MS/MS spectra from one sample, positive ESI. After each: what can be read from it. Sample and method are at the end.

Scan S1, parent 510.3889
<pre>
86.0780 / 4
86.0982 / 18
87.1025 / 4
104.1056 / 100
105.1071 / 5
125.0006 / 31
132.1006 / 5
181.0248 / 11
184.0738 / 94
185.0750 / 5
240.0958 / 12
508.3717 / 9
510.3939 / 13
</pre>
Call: Ion C26H57NO6P+, likely [M+H]+ of C26H56NO6P; structure open. Class: Glycerophospholipids. A better scan would help confirm this. RT = 461 s.
Peaks:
  510.3939 C26H57NO6P+ (precursor)
  184.0738 C5H15NO4P+
  181.0248 C5H10O5P+
  125.0006 C2H6O4P+

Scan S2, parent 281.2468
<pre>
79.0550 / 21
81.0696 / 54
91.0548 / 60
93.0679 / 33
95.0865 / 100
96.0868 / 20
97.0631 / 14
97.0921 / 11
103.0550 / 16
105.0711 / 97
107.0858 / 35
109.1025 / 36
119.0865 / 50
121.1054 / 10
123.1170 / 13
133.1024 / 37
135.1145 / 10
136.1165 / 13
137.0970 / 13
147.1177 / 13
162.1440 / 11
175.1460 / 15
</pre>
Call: Composition C18H33O2+; not identified further. RT = 497 s

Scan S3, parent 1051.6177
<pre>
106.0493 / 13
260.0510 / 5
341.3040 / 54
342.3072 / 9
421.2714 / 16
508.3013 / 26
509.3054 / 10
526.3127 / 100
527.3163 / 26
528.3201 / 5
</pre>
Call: Composition C48H97N2O18P2+; not identified further. Much of the strong signal is not assigned to this ion. RT = 419 s

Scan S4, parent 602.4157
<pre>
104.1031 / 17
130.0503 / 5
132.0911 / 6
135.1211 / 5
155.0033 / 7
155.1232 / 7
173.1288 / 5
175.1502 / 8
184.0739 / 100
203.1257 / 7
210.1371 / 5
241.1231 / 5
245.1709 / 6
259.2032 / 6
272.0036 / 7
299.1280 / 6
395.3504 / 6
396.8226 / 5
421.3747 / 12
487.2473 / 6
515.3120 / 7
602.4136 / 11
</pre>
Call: Best ion formula, uncertain: C32H61NO7P+. Class: Glycerophospholipids. RT = 477 s.
Peaks:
  602.4136 C32H61NO7P+ (precursor)
  515.3120 C27H48O7P+ (loss of C5H13N)
  395.3504 C25H47O3+
  299.1280 C18H19O4+
  241.1231 C16H17O2+
  184.0739 C5H15NO4P+
  130.0503 C5H8NO3+

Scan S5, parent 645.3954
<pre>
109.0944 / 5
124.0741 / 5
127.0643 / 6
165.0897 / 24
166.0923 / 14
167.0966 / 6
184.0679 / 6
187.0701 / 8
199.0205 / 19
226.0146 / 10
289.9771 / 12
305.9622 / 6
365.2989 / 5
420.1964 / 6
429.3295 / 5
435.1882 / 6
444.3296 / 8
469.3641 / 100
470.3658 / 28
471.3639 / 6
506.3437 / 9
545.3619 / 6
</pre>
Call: Best ion formula, uncertain: C35H58NaO9+. A better scan would help confirm this. RT = 450 s.
Peaks:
  469.3641 C29H50NaO3+
  199.0205 C6H8NaO6+

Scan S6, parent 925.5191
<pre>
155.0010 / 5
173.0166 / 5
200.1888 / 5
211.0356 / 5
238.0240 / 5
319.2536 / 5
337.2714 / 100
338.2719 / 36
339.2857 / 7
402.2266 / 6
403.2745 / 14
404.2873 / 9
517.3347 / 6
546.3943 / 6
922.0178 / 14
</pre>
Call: Tentatively CCCCCC=CCC=CCCCCCCCC(=O)OCC(O)COP(=O)(O)OCC(O)COP(=O)(O)OCC(O)COC(=O)CCCCCCCC=CCC=CCCCCC or a related isomer (C45H82O15P2, [M+H]+). A better scan would help confirm this. RT = 481 s.
Peaks:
  517.3347 C27H49O9+
  337.2714 C21H37O3+
  211.0356 C6H12O6P+
  155.0010 C3H9O3P2+
Possible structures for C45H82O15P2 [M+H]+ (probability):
  CCCCCC=CCC=CCCCCCCCC(=O)OCC(O)COP(=O)(O)OCC(O)COP(=O)(O)OCC(O)COC(=O)CCCCCCCC=CCC=CCCCCC 19%
  DLCL 36:4, CCCCCC=CC=CCCCCCCCCC(=O)OCC(O)COP(=O)(O)OCC(O)COP(=O)(O)OCC(O)COC(=O)CCCCCCCCC=CC=CCCCCC 5%
  CCC=CC=CC=CCCCCCCCCCC(=O)OCC(O)COP(=O)(O)OCC(O)COP(=O)(O)OCC(O)COC(=O)CCCCCCCCCC=CCCCCCC 4%
  CCC=CCC=CCC=CCCCCCCCC(=O)OCC(O)COP(=O)(O)OCC(O)COP(=O)(O)OCC(O)COC(=O)CCCCCCCCCC=CCCCCCC 3%
  CCC=CCC=CCC=CCCCCCCCC(=O)OCC(O)COP(=O)(O)OCC(O)COP(=O)(O)OCC(O)COC(=O)CCCCCCCC=CCCCCCCCC 3%
  other 66%

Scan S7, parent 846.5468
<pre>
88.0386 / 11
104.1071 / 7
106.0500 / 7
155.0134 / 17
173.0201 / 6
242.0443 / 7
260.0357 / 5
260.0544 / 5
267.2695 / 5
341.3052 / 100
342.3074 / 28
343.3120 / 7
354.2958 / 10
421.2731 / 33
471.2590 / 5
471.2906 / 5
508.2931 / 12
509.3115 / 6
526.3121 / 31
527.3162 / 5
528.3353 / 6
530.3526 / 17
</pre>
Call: A weak lead: PS 38:3;O2, C44H80NO12P, [M+H]+. RT = 421 s.
Peaks:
  526.3121 C24H49NO9P+
  509.3115 C28H45O8+
  508.2931 C28H45O6P+•
  471.2590 C24H39O9+
  341.3052 C21H41O3+
  260.0544 C13H10NO5+
  242.0443 C13H8NO4+
  173.0201 C3H10O6P+
  106.0500 C3H8NO3+
  104.1071 C5H14NO+
  88.0386 C3H6NO2+

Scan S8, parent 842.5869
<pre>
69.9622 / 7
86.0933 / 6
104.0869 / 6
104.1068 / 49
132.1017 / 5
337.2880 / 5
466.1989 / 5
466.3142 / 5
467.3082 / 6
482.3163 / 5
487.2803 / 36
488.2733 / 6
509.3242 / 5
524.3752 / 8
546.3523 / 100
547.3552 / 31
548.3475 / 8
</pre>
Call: Best ion formula, uncertain: C46H85NO10P+. A better scan would help confirm this. RT = 438 s.
Peaks:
  509.3242 C25H50O8P+
  487.2803 C25H44O7P+
  466.3142 C26H44NO6+
  132.1017 C6H14NO2+
  104.1068 C5H14NO+

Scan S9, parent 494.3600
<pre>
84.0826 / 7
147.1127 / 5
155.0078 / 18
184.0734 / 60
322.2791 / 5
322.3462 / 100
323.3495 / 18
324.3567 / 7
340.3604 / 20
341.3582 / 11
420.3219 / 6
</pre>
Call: Likely the lipid LPE O-20:1 (C25H52NO6P, [M+H]+). A better scan would help confirm this. RT = 486 s.
Peaks:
  420.3219 C22H47NO4P+ (loss of C3H6O2)
  322.3462 C22H44N+
  184.0734 C5H15NO4P+

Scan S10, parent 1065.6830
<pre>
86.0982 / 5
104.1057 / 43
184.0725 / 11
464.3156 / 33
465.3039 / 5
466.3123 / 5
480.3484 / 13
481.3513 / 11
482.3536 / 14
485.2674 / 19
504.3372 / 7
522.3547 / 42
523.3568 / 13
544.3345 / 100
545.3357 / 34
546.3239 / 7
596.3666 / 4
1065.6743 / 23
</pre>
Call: Composition C52H104N2NaO14P2+; not identified further. A better scan would help confirm this. Much of the strong signal is not assigned to this ion. RT = 411 s

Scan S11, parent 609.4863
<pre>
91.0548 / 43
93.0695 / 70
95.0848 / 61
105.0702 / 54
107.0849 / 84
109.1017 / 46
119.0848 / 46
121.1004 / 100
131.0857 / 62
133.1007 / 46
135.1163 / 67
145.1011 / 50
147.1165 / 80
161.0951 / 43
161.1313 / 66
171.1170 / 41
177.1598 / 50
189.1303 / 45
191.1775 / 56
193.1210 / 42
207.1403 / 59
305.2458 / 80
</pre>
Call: Best ion formula, uncertain: C40H65O4+. RT = 493 s.
Peaks:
  305.2458 C20H33O2+
  193.1210 C12H17O2+
  171.1170 C13H15+
  161.1313 C12H17+
  161.0951 C11H13O+
  147.1165 C11H15+
  145.1011 C11H13+
  135.1163 C10H15+
  133.1007 C10H13+
  131.0857 C10H11+
  121.1004 C9H13+
  119.0848 C9H11+
  109.1017 C8H13+
  107.0849 C8H11+
  105.0702 C8H9+
  95.0848 C7H11+
  93.0695 C7H9+
  91.0548 C7H7+

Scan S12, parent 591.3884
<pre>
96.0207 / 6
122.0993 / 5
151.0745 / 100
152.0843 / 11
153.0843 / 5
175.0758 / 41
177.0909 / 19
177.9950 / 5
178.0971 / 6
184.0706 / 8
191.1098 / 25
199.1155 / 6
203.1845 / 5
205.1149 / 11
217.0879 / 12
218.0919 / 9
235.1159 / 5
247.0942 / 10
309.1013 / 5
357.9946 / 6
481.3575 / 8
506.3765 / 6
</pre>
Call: Best ion formula, uncertain: C34H55O8+. A better scan would help confirm this. RT = 441 s.
Peaks:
  177.0909 C11H13O2+
  175.0758 C11H11O2+
  151.0745 C9H11O2+

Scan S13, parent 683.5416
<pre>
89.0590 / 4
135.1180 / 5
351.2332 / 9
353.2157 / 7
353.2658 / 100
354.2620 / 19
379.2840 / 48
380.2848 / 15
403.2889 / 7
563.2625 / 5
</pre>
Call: Composition C38H76NaO8+; not identified further. A better scan would help confirm this. RT = 491 s.
Peaks:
  353.2658 C19H38NaO4+
  353.2157 C16H33O8+

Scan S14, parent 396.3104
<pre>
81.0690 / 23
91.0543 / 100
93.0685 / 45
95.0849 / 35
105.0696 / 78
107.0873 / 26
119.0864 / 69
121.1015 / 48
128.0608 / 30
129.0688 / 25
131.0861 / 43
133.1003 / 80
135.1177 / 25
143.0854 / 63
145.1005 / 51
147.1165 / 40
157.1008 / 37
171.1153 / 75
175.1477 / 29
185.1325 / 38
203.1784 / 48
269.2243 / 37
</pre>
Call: A weak lead: MG 20:4, C23H38O4, [M+NH4]+. RT = 464 s.
Peaks:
  203.1784 C15H23+
  185.1325 C14H17+
  175.1477 C13H19+
  157.1008 C12H13+
  147.1165 C11H15+
  145.1005 C11H13+
  143.0854 C11H11+
  133.1003 C10H13+
  131.0861 C10H11+
  129.0688 C10H9+
  121.1015 C9H13+
  105.0696 C8H9+
  95.0849 C7H11+
  91.0543 C7H7+
  81.0690 C6H9+

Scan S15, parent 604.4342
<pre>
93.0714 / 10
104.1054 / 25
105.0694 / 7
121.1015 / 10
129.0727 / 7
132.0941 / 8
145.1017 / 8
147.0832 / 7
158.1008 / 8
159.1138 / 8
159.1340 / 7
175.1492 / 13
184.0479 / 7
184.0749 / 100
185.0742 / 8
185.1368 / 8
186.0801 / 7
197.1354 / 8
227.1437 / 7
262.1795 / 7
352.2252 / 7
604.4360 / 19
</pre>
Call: Best ion formula, uncertain: C32H63NO7P+. Class: Glycerophospholipids. RT = 509 s.
Peaks:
  604.4360 C32H63NO7P+ (precursor)
  352.2252 C16H35NO5P+
  262.1795 C16H24NO2+
  227.1437 C16H19O+
  184.0749 C12H10NO+
  145.1017 C11H13+
  121.1015 C9H13+
  105.0694 C8H9+

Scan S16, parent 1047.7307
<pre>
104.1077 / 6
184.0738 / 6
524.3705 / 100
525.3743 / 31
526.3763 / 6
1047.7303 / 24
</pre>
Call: Composition C52H109N2O14P2+; not identified further. Much of the strong signal is not assigned to this ion. RT = 440 s

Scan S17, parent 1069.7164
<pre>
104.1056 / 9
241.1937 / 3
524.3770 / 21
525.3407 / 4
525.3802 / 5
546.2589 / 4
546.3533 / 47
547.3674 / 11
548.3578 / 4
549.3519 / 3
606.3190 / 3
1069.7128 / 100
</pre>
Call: Best ion formula, uncertain: C52H108N2NaO14P2+. This ion alone may not settle the call. RT = 443 s

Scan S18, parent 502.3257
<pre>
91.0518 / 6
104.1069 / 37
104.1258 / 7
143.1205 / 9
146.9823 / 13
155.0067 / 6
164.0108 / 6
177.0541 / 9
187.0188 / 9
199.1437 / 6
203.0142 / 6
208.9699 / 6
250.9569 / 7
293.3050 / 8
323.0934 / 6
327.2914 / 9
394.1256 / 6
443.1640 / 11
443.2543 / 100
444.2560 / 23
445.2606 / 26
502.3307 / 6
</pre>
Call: Ion C24H50NNaO6P+, likely [M+Na]+ of C24H50NO6P; structure open. Class: Glycerophospholipids. RT = 415 s.
Peaks:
  502.3307 C24H50NNaO6P+ (precursor)
  443.2543 C21H41NaO6P+ (loss of C3H9N)
  177.0541 C10H9O3+
  146.9823 C2H5NaO4P+
  104.1069 C5H14NO+

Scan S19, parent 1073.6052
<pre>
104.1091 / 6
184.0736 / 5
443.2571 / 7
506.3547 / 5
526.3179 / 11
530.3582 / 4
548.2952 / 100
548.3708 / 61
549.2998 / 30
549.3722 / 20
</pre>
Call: Best ion formula, uncertain: C48H96N2NaO18P2+. A better scan would help confirm this. Much of the strong signal is not assigned to this ion. RT = 420 s

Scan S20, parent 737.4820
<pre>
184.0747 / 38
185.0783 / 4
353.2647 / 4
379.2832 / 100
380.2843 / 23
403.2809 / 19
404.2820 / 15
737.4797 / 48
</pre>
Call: Best ion formula, uncertain: C38H71N2NaO8P+. This ion alone may not settle the call. RT = 492 s.
Peaks:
  737.4797 C38H71N2NaO8P+ (precursor)
  184.0747 C12H10NO+

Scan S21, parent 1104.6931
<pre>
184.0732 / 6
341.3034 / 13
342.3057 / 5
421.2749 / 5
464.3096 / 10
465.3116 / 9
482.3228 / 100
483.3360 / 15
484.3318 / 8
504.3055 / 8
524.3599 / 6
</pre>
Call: A weak lead: LPC 20:4, C28H50NO7P, [2M+NH4]+. This ion alone may not settle the call. RT = 432 s.
Peaks:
  341.3034 C21H41O3+
  184.0732 C5H15NO4P+

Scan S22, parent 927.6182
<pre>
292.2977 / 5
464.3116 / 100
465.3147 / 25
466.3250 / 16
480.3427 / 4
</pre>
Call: A weak lead: LPE O-18:2, C23H46NO6P, [2M+H]+. This ion alone may not settle the call. RT = 413 s.
Peaks:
  480.3427 C24H51NO6P+
  464.3116 C23H47NO6P+

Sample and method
Organism or sample type: Mus musculus
Mass spectrometer: maXis
Study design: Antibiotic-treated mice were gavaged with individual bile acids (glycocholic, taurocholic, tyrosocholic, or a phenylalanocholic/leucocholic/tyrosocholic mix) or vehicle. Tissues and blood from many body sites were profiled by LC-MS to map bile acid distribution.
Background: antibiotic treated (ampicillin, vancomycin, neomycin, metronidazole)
Material: caecum
Treatment: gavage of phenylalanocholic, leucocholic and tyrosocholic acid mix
Health: healthy
Extract: methanol-water (7:3)
Method: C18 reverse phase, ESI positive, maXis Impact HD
Dataset: Antibiotic Mice All Tissue
